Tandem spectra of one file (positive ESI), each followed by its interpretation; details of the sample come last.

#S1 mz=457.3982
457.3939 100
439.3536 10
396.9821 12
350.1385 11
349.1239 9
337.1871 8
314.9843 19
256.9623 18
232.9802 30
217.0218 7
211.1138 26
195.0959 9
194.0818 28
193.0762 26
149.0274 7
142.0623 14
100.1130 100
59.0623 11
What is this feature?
By mass alone: 100.1130 C6H14N+. Formula candidates: C26H53N2O4+, score 0.24. It comes off at 2.4 min.

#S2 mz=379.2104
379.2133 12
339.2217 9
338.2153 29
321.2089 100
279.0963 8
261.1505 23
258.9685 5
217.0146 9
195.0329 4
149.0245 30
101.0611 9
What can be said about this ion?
By mass alone: 101.0611 C5H9O2+. Formula candidates: C21H31O6+, score 0.50. It comes off at 2.5 min.

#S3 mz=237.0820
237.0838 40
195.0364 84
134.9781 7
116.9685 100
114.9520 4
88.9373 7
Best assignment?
Probably not a sample metabolite as such: calcium adduct ion, CaC8H21O3S+. Estimated probability 0.93. It comes off at 2.9 min.

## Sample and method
Species: Mus musculus
Study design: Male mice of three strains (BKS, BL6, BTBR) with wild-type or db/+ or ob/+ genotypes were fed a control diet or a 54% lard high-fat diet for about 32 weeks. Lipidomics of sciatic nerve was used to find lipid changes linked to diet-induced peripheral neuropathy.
Strain: BTBR
Treatment: high-fat diet (54% kcal lard)
Method: QTOF positive mode
Time: 36 weeks of age
Material: sciatic nerve
Genotype: ob/+ heterozygote
Dataset: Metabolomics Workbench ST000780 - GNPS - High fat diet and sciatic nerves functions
